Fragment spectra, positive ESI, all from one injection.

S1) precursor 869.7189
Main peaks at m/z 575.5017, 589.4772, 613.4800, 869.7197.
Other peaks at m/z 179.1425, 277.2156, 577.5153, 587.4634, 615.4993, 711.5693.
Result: Ion formula probably C55H97O7+. It comes off at 556 s.
Fragment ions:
  277.2156 = C18H29O2+
  575.5017 = C37H67O4+
  613.4800 = C39H65O5+
  615.4993 = C39H67O5+
  869.7197 = C55H97O7+ (precursor)

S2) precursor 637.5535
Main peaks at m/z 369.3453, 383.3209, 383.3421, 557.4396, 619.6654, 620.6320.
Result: Ion formula probably C43H73O3+. This ion alone may not settle the call. It comes off at 557 s.

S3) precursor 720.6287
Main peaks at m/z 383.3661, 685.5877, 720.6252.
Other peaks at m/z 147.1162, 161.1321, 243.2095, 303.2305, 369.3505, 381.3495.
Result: C48H82NO3+; most likely C48H78O3 as [M+NH4]+. No structure assigned. Likely class: Steroids and steroid derivatives. Estimated probability 0.89. It comes off at 565 s.
Fragment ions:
  303.2305 = C20H31O2+
  381.3495 = C28H45+
  383.3661 = C28H47+
  720.6252 = C48H82NO3+ (precursor)

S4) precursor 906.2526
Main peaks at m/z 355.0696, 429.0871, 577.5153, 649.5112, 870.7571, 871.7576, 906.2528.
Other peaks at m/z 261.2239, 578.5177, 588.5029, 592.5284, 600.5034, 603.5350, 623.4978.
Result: Reads as siloxane background ion. A better scan would help confirm this. Estimated probability 0.89. It comes off at 565 s.

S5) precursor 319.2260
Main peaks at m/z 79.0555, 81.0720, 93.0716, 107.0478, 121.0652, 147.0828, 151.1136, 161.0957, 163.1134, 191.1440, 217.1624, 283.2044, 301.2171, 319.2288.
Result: Composition C20H31O3+; not identified further. It comes off at 567 s.

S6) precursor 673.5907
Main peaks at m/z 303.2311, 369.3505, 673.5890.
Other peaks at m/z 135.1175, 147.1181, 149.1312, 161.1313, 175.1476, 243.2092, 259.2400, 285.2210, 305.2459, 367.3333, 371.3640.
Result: Likely the lipid CE 20:4 (C47H76O2, [M+H]+). A better scan would help confirm this. Estimated probability 0.85. It comes off at 567 s.
Fragment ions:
  303.2311 = C20H31O2+
  305.2459 = C20H33O2+
  369.3505 = C27H45+
  673.5890 = C47H77O2+ (precursor)

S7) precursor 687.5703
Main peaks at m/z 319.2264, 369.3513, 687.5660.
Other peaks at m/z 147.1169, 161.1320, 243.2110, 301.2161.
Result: A weak lead: CE 20:5;O, C47H74O3, [M+H]+. This ion alone may not settle the call. Estimated probability 0.51. It comes off at 567 s.
Fragment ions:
  301.2161 = C20H29O2+
  319.2264 = C20H31O3+
  369.3513 = C27H45+
  687.5660 = C47H75O3+ (precursor)

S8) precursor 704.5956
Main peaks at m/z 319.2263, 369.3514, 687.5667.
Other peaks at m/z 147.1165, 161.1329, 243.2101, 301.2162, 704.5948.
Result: Likely the lipid CE 20:5;O (C47H74O3, [M+NH4]+). Estimated probability 0.88. It comes off at 567 s.
Fragment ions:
  301.2162 = C20H29O2+
  319.2263 = C20H31O3+
  369.3514 = C27H45+
  704.5948 = C47H78NO3+ (precursor)

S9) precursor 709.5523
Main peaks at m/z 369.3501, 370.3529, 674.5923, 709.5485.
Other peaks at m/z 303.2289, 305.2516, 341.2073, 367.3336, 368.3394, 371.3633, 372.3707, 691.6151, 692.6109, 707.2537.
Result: Composition C47H74NaO3+; not identified further. This ion alone may not settle the call. It comes off at 567 s.

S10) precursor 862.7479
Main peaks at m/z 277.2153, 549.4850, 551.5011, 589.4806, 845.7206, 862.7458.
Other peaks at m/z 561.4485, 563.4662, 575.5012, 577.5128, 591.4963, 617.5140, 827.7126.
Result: C53H100NO7+; most likely C53H96O7 as [M+NH4]+. No structure assigned. Likely class: Glycerolipids. Estimated probability 0.96. It comes off at 568 s.
Fragment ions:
  277.2153 = C18H29O2+
  549.4850 = C35H65O4+
  551.5011 = C35H67O4+
  563.4662 = C35H63O5+
  575.5012 = C37H67O4+
  589.4806 = C37H65O5+
  591.4963 = C37H67O5+
  617.5140 = C39H69O5+
  827.7126 = C53H95O6+ (H2O + NH3 lost)
  845.7206 = C53H97O7+ (NH3 lost)
  862.7458 = C53H100NO7+ (precursor)

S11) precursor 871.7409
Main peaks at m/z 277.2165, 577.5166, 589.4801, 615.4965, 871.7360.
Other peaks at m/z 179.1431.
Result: Ion formula probably C55H99O7+. It comes off at 568 s.
Fragment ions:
  179.1431 = C12H19O+
  277.2165 = C18H29O2+
  577.5166 = C37H69O4+
  589.4801 = C37H65O5+
  615.4965 = C39H67O5+
  871.7360 = C55H99O7+ (precursor)

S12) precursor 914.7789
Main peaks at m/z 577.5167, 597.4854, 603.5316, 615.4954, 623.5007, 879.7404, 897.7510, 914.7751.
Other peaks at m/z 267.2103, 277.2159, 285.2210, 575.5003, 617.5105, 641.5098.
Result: Ion formula probably C57H104NO7+. It comes off at 568 s.
Fragment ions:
  277.2159 = C18H29O2+
  285.2210 = C20H29O+
  577.5167 = C37H69O4+
  597.4854 = C39H65O4+
  603.5316 = C39H71O4+
  615.4954 = C39H67O5+
  879.7404 = C57H99O6+ (H2O + NH3 lost)
  897.7510 = C57H101O7+ (NH3 lost)
  914.7751 = C57H104NO7+ (precursor)

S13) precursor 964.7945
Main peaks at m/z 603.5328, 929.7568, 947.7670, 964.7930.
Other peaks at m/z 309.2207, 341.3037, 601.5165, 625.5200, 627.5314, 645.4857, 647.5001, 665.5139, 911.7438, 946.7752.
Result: Ion formula probably C61H106NO7+. It comes off at 569 s.
Fragment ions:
  309.2207 = C22H29O+
  601.5165 = C39H69O4+
  603.5328 = C39H71O4+
  625.5200 = C41H69O4+
  627.5314 = C41H71O4+
  647.5001 = C43H67O4+
  665.5139 = C43H69O5+
  929.7568 = C61H101O6+ (H2O + NH3 lost)
  947.7670 = C61H103O7+ (NH3 lost)
  964.7930 = C61H106NO7+ (precursor)

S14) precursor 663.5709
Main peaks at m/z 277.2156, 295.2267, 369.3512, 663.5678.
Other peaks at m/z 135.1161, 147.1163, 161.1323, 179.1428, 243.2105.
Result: C45H75O3+; most likely C45H74O3 as [M+H]+. No structure assigned. Likely class: Steroids and steroid derivatives. Estimated probability 1.00. It comes off at 569 s.
Fragment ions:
  277.2156 = C18H29O2+
  295.2267 = C18H31O3+
  369.3512 = C27H45+
  663.5678 = C45H75O3+ (precursor)
Chance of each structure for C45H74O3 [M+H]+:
  CCCCCc1oc(CCCCCCC(=O)OC2CCC3(C)C(=CCC4C3CCC3(C)C(C(C)CCCC(C)C)CCC43)C2)c(C)c1C (0.14)
  something else (0.86)

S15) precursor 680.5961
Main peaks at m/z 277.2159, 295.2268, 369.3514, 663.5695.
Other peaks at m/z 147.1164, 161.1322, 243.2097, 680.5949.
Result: [M+NH4]+ of C45H74O3; a weak lead is CCCc1oc(CCCCCCCCC(=O)OC2CCC3(C)C(=CCC4C3CCC3(C)C(C(C)CCCC(C)C)CCC43)C2)c(C)c1C or something close to it. Estimated probability 0.53. It comes off at 570 s.
Fragment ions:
  277.2159 = C18H29O2+
  295.2268 = C18H31O3+
  369.3514 = C27H45+
  663.5695 = C45H75O3+ (NH3 lost)
  680.5949 = C45H78NO3+ (precursor)
Chance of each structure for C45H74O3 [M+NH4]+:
  CCCCCc1oc(CCCCCCC(=O)OC2CCC3(C)C(=CCC4C3CCC3(C)C(C(C)CCCC(C)C)CCC43)C2)c(C)c1C (0.14)
  CCCc1oc(CCCCCCCCC(=O)OC2CCC3(C)C(=CCC4C3CCC3(C)C(C(C)CCCC(C)C)CCC43)C2)c(C)c1C (0.10)
  something else (0.76)

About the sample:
Source: Rattus norvegicus
Time: 52 weeks of diet
Material: plasma
Genotype: high capacity runner
Feeding state: Fed
Treatment: ad libitum feeding
Method: reversed phase LC-QTOF
Data set: Metabolomics Workbench ST000758 - GNPS - Effects of caloric restriction in HCR/LCR rats
Repository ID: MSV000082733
